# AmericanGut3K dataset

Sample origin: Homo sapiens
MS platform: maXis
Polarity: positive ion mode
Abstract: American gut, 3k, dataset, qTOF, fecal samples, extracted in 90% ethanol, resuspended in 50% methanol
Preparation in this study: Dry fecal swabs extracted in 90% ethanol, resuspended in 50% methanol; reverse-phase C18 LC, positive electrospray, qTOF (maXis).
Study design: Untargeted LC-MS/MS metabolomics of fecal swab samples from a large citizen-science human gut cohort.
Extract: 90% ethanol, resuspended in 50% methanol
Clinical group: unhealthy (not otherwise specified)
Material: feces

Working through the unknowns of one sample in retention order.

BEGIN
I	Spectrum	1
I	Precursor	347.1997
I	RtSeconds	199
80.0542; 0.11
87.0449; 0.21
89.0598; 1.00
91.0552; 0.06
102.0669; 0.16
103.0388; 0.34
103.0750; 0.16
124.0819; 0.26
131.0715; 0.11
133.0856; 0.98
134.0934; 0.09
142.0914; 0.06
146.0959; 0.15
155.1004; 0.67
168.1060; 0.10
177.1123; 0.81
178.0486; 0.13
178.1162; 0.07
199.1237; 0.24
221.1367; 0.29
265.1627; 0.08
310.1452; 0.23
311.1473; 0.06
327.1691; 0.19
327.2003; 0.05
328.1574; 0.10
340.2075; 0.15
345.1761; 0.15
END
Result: Probably not a sample metabolite as such: magnesium adduct ion, MgC18H31N2OS+.

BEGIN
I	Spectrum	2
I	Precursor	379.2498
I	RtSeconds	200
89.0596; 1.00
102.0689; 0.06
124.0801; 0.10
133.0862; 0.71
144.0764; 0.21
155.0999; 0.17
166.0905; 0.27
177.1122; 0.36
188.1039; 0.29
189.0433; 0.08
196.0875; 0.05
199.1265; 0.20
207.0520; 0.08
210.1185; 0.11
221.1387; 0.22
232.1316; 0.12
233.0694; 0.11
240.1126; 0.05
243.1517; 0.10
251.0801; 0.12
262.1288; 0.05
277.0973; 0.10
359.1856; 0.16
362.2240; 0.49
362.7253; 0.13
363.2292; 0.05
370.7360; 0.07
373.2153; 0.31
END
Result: Tentative composition C22H35O5+. A better scan would help confirm this.

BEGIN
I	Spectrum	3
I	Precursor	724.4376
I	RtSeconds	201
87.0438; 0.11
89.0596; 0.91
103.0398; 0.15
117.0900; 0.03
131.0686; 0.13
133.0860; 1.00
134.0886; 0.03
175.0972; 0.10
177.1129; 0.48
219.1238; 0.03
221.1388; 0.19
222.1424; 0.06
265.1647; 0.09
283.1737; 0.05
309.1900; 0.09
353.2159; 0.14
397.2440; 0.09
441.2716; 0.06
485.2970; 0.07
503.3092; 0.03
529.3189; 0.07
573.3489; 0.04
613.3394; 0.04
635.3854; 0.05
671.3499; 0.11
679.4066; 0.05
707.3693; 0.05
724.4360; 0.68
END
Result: Tentatively O=C(O)CCOCCOCCOCCOCCOCCOCCOCCOCCOCCOCCOCCOCCOCCOCCO (C31H62O17, [M+NH4]+). A better scan would help confirm this.
Peaks: 724.4360 = C31H66NO17+ precursor; 679.4066 = C30H63O16+ loss of CH3NO; 635.3854 = C28H59O15+ loss of C3H7NO2; 529.3189 = C24H49O12+ loss of C7H17NO5; 485.2970 = C22H45O11+; 397.2440 = C18H37O9+; 353.2159 = C16H33O8+; 309.1900 = C14H29O7+; 283.1737 = C12H27O7+; 265.1647 = C12H25O6+; 221.1388 = C10H21O5+; 177.1129 = C8H17O4+; 175.0972 = C8H15O4+; 133.0860 = C6H13O3+; 103.0398 = C4H7O3+; 89.0596 = C4H9O2+; 87.0438 = C4H7O2+
Ranked candidates for C31H62O17 [M+NH4]+: O=C(O)CCOCCOCCOCCOCCOCCOCCOCCOCCOCCOCCOCCOCCOCCOCCO: 0.61; none of these: 0.39

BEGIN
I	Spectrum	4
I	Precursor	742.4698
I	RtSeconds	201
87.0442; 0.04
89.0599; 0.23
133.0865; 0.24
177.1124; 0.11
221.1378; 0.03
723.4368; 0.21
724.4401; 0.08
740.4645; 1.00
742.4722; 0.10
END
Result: Small ions: 133.0865 C6H13O3+, 89.0599 C4H9O2+.

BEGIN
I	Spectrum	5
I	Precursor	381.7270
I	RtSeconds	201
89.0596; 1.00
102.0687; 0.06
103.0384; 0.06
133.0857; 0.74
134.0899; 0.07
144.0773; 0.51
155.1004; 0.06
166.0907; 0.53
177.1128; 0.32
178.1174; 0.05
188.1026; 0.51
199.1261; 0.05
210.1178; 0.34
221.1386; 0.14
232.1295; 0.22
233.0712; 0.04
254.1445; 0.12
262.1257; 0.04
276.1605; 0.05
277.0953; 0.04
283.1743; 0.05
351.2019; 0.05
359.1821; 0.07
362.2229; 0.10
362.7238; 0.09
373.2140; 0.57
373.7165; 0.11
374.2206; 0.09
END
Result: Small ions: 103.0384 C4H7O3+, 89.0596 C4H9O2+.

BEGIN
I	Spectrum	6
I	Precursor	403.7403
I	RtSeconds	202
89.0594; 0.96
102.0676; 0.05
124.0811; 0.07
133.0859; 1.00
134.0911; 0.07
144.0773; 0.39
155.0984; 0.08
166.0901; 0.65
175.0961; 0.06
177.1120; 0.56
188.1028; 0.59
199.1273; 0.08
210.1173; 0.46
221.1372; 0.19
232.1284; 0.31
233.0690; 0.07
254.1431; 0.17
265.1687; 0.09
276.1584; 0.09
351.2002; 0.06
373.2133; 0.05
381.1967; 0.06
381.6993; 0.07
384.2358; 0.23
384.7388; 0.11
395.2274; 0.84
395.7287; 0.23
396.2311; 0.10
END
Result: Small ions: 133.0859 C6H13O3+, 89.0594 C4H9O2+.

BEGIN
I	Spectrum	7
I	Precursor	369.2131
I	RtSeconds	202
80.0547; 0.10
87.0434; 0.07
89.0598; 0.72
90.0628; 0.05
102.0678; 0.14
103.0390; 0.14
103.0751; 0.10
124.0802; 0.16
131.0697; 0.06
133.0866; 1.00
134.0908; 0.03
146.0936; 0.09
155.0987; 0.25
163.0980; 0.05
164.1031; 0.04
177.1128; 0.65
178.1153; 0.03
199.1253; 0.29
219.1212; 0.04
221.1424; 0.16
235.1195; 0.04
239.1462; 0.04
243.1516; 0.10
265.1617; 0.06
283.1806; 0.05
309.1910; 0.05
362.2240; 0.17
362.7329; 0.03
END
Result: Probably not a sample metabolite as such: magnesium adduct ion, MgC15H36NO5Cl+.

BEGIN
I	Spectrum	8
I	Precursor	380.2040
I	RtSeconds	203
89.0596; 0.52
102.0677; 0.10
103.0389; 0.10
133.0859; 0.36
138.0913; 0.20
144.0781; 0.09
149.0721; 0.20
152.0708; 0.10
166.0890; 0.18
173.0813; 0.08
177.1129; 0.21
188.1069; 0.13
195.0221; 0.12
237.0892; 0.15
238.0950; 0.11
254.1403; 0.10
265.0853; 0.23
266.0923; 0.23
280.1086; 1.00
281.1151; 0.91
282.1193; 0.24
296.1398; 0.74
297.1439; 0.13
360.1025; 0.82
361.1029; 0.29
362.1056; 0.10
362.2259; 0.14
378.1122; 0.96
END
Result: Small ions: 152.0708 C8H10NO2+, 138.0913 C8H12NO+, 133.0859 C6H13O3+, 103.0389 C4H7O3+, 89.0596 C4H9O2+.
